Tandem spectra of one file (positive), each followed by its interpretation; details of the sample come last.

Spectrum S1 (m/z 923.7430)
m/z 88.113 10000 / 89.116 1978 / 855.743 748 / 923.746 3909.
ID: Composition C57H104KO6+; not identified further. Another ion of the same compound would help confirm this. Much of the strong signal is not assigned to this ion. Retention time: 16.8 min.

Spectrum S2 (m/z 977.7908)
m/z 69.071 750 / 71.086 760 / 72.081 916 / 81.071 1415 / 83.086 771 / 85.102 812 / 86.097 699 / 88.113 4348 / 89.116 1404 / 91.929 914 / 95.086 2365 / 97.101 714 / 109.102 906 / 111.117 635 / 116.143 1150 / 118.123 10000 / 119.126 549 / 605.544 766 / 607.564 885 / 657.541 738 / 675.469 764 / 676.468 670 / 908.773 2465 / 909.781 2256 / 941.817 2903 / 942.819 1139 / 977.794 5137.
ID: Precursor loses HCl to 941.817. Fragments with one fitting formula: 118.123 C6H16NO+, 116.143 C7H18N+, 111.117 C8H15+, 109.102 C8H13+, 97.101 C7H13+, 95.086 C7H11+, 88.113 C5H14N+, 86.097 C5H12N+, 85.102 C6H13+, 83.086 C6H11+, 81.071 C6H9+, 72.081 C4H10N+, 71.086 C5H11+, 69.071 C5H9+. Retention time: 16.8 min.

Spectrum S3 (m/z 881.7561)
m/z 67.055 596 [C5H7+] / 69.071 754 [C5H9+] / 71.086 524 [C5H11+] / 79.055 125 [C6H7+] / 81.071 1003 [C6H9+] / 83.086 825 [C6H11+] / 85.102 309 [C6H13+] / 91.927 123 / 91.933 324 / 93.071 285 [C7H9+] / 95.086 1420 [C7H11+] / 97.102 494 [C7H13+] / 97.968 152 / 97.975 432 / 98.086 125 / 107.086 113 [C8H11+] / 109.102 773 [C8H13+] / 111.117 110 [C8H15+] / 121.102 449 [C9H13+] / 123.117 341 [C9H15+] / 135.117 434 [C10H15+] / 137.133 104 [C10H17+] / 149.133 115 [C11H17+] / 265.253 196 / 577.520 880 / 578.526 283 / 579.526 116 / 580.532 234 / 581.531 256 / 599.500 723 [C37H68NaO4+] / 600.508 184 / 603.532 385 [C37H72NaO4+] / 604.540 194 / 625.512 388 / 626.520 103 / 881.757 10000 [precursor].
ID: C55H102NaO6+; most likely C55H102O6 as [M+Na]+. No structure assigned. Class: Glycerolipids. Retention time: 16.8 min.

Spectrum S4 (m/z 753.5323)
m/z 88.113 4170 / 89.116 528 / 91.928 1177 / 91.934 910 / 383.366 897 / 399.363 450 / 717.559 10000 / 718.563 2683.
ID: Precursor loses HCl to 717.559. Fragments with one fitting formula: 88.113 C5H14N+. Retention time: 16.7 min.

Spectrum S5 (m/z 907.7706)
m/z 67.055 1056 [C5H7+] / 69.071 831 [C5H9+] / 71.086 312 [C5H11+] / 74.097 2194 / 75.100 92 / 79.055 294 [C6H7+] / 81.071 1243 [C6H9+] / 83.086 792 [C6H11+] / 88.113 132 / 91.927 129 / 91.933 369 / 93.070 406 [C7H9+] / 95.086 1339 [C7H11+] / 97.102 627 [C7H13+] / 100.858 181 / 100.866 455 / 100.977 136 / 102.128 630 / 107.086 226 [C8H11+] / 109.102 591 [C8H13+] / 111.117 122 [C8H15+] / 121.102 575 [C9H13+] / 123.117 249 [C9H15+] / 135.117 421 [C10H15+] / 265.253 243 [C18H33O+] / 601.525 97 [C39H69O4+] / 603.536 903 / 604.540 271 / 605.544 314 / 606.548 396 / 607.546 202 / 623.503 217 [C39H68NaO4+] / 625.515 891 [C39H70NaO4+] / 626.526 226 / 907.773 10000 [precursor].
ID: Composition C57H104NaO6+; not identified further. Class: Glycerolipids. Retention time: 16.8 min.

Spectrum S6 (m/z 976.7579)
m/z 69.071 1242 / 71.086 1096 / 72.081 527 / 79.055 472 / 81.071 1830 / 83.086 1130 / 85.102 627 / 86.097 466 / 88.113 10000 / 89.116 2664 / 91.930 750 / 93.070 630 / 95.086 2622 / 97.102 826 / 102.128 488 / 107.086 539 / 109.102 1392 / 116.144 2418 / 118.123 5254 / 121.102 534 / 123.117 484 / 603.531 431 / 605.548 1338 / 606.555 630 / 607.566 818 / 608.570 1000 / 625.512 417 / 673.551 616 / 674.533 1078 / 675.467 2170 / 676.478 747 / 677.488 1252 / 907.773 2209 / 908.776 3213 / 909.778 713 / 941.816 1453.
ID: Fragments with one fitting formula: 121.102 C9H13+, 118.123 C6H16NO+, 116.144 C7H18N+, 109.102 C8H13+, 107.086 C8H11+, 97.102 C7H13+, 95.086 C7H11+, 93.070 C7H9+, 88.113 C5H14N+, 85.102 C6H13+, 83.086 C6H11+, 81.071 C6H9+, 72.081 C4H10N+, 71.086 C5H11+, 69.071 C5H9+. Retention time: 16.8 min.

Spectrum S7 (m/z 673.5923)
m/z 67.055 2661 [C5H7+] / 69.071 2292 [C5H9+] / 79.055 1370 [C6H7+] / 81.071 10000 [C6H9+] / 83.086 2035 [C6H11+] / 91.055 1627 [C7H7+] / 93.070 3630 [C7H9+] / 95.086 7363 [C7H11+] / 97.102 1487 [C7H13+] / 105.070 2827 [C8H9+] / 107.086 3789 [C8H11+] / 109.102 4463 [C8H13+] / 111.117 998 [C8H15+] / 119.086 2351 [C9H11+] / 121.102 3206 [C9H13+] / 123.117 2263 [C9H15+] / 131.086 1505 [C10H11+] / 133.102 2756 [C10H13+] / 135.117 3169 [C10H15+] / 145.101 1892 [C11H13+] / 147.117 3970 [C11H15+] / 149.133 2255 [C11H17+] / 159.117 1300 [C12H15+] / 161.132 3745 [C12H17+] / 163.149 1100 [C12H19+] / 171.117 981 [C13H15+] / 173.133 1029 [C13H17+] / 175.148 1302 [C13H19+] / 177.164 983 [C13H21+] / 203.179 1110 [C15H23+] / 229.195 1198 [C17H25+] / 305.248 997 [C20H33O2+] / 369.352 5205 [C27H45+] / 370.356 1238 / 385.309 1605 / 673.592 8457 [precursor].
ID: Likely the lipid CE 20:4 (C47H76O2, [M+H]+). Retention time: 16.7 min.

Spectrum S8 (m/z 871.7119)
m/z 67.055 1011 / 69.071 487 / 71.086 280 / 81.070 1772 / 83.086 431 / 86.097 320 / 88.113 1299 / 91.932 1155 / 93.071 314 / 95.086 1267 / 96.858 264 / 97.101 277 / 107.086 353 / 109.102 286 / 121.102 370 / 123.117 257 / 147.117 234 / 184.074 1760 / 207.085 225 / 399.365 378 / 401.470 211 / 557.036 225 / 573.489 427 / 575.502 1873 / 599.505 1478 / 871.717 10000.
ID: Fragments with one fitting formula: 123.117 C9H15+, 121.102 C9H13+, 109.102 C8H13+, 107.086 C8H11+, 97.101 C7H13+, 95.086 C7H11+, 93.071 C7H9+, 88.113 C5H14N+, 86.097 C5H12N+, 83.086 C6H11+, 81.070 C6H9+, 71.086 C5H11+, 69.071 C5H9+, 67.055 C5H7+. Retention time: 16.8 min.

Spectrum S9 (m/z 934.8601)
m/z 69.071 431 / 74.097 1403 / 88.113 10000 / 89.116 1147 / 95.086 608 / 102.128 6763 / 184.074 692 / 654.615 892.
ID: Fragments with one fitting formula: 102.128 C6H16N+, 95.086 C7H11+, 88.113 C5H14N+, 74.097 C4H12N+. Retention time: 16.7 min.

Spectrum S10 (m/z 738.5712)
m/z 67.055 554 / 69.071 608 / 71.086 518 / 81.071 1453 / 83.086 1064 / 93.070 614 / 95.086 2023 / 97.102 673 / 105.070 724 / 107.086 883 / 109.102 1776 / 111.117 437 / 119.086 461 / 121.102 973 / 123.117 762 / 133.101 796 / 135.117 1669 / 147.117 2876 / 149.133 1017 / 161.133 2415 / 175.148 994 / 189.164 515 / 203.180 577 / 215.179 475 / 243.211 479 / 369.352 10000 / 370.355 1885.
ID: Candidate ion formulas, none certain: C46H76NO6+ (score 0.11, explains 94%). Fragments with one fitting formula: 161.133 C12H17+, 149.133 C11H17+, 147.117 C11H15+, 135.117 C10H15+, 133.101 C10H13+, 123.117 C9H15+, 121.102 C9H13+, 109.102 C8H13+, 107.086 C8H11+, 105.070 C8H9+, 97.102 C7H13+, 95.086 C7H11+, 93.070 C7H9+, 83.086 C6H11+, 81.071 C6H9+, 71.086 C5H11+, 69.071 C5H9+, 67.055 C5H7+. Retention time: 16.8 min.

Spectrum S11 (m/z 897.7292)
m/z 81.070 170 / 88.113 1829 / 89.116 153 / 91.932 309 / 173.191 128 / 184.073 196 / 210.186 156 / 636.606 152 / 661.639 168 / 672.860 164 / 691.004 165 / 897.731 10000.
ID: Composition C55H102KO6+; not identified further. Another ion of the same compound would help confirm this. Retention time: 16.8 min.

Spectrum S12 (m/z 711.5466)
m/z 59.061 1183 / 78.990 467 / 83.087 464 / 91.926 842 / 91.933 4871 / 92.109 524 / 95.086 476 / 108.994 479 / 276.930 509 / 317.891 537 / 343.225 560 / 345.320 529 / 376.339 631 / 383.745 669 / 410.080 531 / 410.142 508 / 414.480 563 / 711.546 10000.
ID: Tentative composition C47H76KO2+. Another ion of the same compound would help confirm this. Retention time: 16.7 min.

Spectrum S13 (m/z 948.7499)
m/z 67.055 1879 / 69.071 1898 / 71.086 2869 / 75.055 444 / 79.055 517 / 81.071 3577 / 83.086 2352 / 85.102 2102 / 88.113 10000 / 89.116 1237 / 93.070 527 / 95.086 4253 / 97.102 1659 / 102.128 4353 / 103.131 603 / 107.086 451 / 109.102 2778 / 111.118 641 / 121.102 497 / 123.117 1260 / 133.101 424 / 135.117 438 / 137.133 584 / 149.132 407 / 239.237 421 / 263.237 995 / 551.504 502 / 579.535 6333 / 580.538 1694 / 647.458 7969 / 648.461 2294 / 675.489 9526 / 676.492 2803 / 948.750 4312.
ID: Fragments with one fitting formula: 137.133 C10H17+, 123.117 C9H15+, 111.118 C8H15+, 109.102 C8H13+, 102.128 C6H16N+, 97.102 C7H13+, 95.086 C7H11+, 93.070 C7H9+, 88.113 C5H14N+, 85.102 C6H13+, 83.086 C6H11+, 81.071 C6H9+, 79.055 C6H7+, 71.086 C5H11+, 69.071 C5H9+, 67.055 C5H7+. Retention time: 16.7 min.

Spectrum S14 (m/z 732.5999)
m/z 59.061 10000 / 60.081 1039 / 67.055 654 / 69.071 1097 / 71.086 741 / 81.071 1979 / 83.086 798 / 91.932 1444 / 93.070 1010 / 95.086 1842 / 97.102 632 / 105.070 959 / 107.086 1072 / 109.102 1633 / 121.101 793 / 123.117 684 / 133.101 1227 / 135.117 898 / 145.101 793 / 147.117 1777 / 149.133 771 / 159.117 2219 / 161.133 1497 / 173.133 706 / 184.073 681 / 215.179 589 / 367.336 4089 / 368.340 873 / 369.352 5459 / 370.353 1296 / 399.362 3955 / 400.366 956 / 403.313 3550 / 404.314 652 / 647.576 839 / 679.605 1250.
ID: Fragments with one fitting formula: 161.133 C12H17+, 159.117 C12H15+, 149.133 C11H17+, 147.117 C11H15+, 145.101 C11H13+, 123.117 C9H15+, 121.101 C9H13+, 109.102 C8H13+, 107.086 C8H11+, 105.070 C8H9+, 97.102 C7H13+, 95.086 C7H11+, 93.070 C7H9+, 83.086 C6H11+, 81.071 C6H9+, 71.086 C5H11+, 69.071 C5H9+, 67.055 C5H7+, 60.081 C3H10N+, 59.061 C2H7N2+. Retention time: 16.8 min.

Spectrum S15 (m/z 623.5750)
m/z 55.055 652 [C4H7+] / 57.071 7261 [C4H9+] / 59.061 699 / 67.055 2764 [C5H7+] / 69.071 2484 [C5H9+] / 71.086 8291 [C5H11+] / 81.071 4863 [C6H9+] / 83.086 3708 [C6H11+] / 85.102 5371 [C6H13+] / 91.930 1135 / 95.086 9014 [C7H11+] / 97.102 2544 [C7H13+] / 109.102 4353 [C8H13+] / 111.117 782 [C8H15+] / 123.117 2042 [C9H15+] / 125.133 714 [C9H17+] / 137.133 1039 [C10H17+] / 145.102 598 [C11H13+] / 151.148 725 [C11H19+] / 159.117 919 [C12H15+] / 221.227 758 [C16H29+] / 239.237 10000 [C16H31O+] / 240.240 1099 / 367.335 2761 [C27H43+] / 385.347 3284 [C27H45O+] / 623.572 764 [precursor].
ID: Tentative composition C43H75O2+. Retention time: 16.7 min.
Possible structures for C43H74O2 [M+H]+ (probability): CCCCCCCCCCCCCCCC(=O)OC1=CC2=CCC3C(CCC4(C)C(C(C)CCCC(C)C)CCC34)C2(C)CC1 (in silico): 0.14; none of these: 0.86

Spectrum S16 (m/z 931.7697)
m/z 67.055 510 [C5H7+] / 69.071 473 [C5H9+] / 71.086 431 [C5H11+] / 74.097 212 / 79.055 361 [C6H7+] / 81.071 676 [C6H9+] / 83.086 399 [C6H11+] / 84.912 188 / 85.102 216 [C6H13+] / 86.909 212 / 88.113 3181 / 91.055 294 [C7H7+] / 91.928 217 / 93.071 355 [C7H9+] / 95.086 701 [C7H11+] / 97.102 330 [C7H13+] / 102.128 190 / 105.070 185 [C8H9+] / 107.086 195 [C8H11+] / 109.102 387 [C8H13+] / 111.117 171 [C8H15+] / 119.086 220 [C9H11+] / 121.102 224 [C9H13+] / 123.117 211 [C9H15+] / 133.101 177 [C10H13+] / 135.117 210 [C10H15+] / 339.291 220 / 341.306 211 [C21H41O3+] / 605.550 334 / 625.522 182 / 627.535 357 / 647.502 483 [C41H68NaO4+] / 649.515 573 [C41H70NaO4+] / 931.773 10000 [precursor].
ID: Composition C59H104NaO6+; not identified further. Class: Glycerolipids. Another ion of the same compound would help confirm this. Retention time: 16.7 min.

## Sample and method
Sample origin: Homo sapiens
Instrument: Q-Exactive
Preparation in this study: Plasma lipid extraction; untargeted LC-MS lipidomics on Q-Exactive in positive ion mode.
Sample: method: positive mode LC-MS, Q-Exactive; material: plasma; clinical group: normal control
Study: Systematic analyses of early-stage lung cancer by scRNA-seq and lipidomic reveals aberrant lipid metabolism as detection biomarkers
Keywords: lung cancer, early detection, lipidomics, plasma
